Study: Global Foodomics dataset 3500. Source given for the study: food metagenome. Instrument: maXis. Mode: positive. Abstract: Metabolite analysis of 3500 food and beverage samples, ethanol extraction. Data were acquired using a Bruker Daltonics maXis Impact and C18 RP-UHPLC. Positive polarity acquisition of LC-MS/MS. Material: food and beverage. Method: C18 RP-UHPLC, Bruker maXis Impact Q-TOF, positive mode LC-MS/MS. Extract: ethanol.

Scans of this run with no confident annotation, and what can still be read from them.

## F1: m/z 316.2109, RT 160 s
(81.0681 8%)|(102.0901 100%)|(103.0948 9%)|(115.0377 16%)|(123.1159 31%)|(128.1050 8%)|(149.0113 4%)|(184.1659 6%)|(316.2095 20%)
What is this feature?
Best ion formula, uncertain: C16H30NO5+. A better scan would help confirm this.

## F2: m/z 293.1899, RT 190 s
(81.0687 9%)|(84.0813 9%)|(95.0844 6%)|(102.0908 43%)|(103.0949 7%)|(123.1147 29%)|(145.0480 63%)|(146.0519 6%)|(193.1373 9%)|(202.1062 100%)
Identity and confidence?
No confident match or formula.

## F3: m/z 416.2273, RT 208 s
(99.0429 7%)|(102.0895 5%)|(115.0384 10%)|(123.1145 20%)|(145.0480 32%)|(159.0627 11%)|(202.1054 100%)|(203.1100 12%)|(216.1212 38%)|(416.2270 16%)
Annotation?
Ion formula C20H34NO8+; adduct and structure open. A better scan would help confirm this.

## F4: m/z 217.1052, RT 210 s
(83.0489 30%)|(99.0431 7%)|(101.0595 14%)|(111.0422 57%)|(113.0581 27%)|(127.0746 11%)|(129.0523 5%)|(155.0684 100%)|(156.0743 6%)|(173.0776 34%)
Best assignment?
Best ion formula, uncertain: C9H14N4NaO+. The call may need more than this one scan.

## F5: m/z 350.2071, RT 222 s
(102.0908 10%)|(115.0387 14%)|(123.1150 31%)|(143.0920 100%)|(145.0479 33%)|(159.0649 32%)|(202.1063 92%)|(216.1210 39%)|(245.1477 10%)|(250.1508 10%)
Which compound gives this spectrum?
Ion formula C18H28N3O4+; adduct and structure open. A better scan would help confirm this.

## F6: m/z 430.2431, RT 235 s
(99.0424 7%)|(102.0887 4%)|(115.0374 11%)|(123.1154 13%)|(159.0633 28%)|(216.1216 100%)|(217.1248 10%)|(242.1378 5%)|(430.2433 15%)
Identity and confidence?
Best ion formula, uncertain: C21H36NO8+. The call may need more than this one scan.

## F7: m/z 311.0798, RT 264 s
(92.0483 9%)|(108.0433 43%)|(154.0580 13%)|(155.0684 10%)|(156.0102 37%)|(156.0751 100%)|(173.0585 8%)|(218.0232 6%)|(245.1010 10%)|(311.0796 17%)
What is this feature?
[M+H]+ of C12H14N4O4S, probably Sulfadimethoxine, COc1cc(NS(=O)(=O)c2ccc(N)cc2)nc(OC)n1. Much of the strong signal is not assigned to this ion.

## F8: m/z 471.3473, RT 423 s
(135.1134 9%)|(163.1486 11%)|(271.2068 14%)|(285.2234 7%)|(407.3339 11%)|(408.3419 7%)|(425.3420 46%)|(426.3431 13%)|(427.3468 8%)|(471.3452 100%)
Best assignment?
Mass differences fit CH2O2 to 425.3420. Assigned ions: 425.3420 C29H45O2+, 271.2068 C19H27O+, 163.1486 C12H19+. Tentatively enoxolone, CC1(C(=O)O)CCC2(C)CCC3(C)C(=CC(=O)C4C5(C)CCC(O)C(C)(C)C5CCC43C)C2C1 or a related isomer (C30H46O4, [M+H]+).
Possible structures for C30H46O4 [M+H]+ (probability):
enoxolone, CC1(C(=O)O)CCC2(C)CCC3(C)C(=CC(=O)C4C5(C)CCC(O)C(C)(C)C5CCC43C)C2C1: 0.46
CC1(C)CCC2(C(=O)O)CCC3(C)C(=CC(=O)C4C5(C)CCC(O)C(C)(C)C5CCC43C)C2C1: 0.10
Obtusilin, CC1CCC2(C(=O)O)CCC3(C)C(=CC(=O)C4C5(C)CCC(O)C(C)(C)C5CCC43C)C2C1C: 0.09
CC1(C)CCC2(C(=O)O)CCC3(C)C(C(=O)C=C4C5(C)CCC(O)C(C)(C)C5CCC43C)C2C1: 0.06
CC1(OC=O)CCC2(C)CCC3(C)C(=CC(=O)C4C5(C)CCC(O)C(C)(C)C5CCC43C)C2C1: 0.04
something else: 0.25
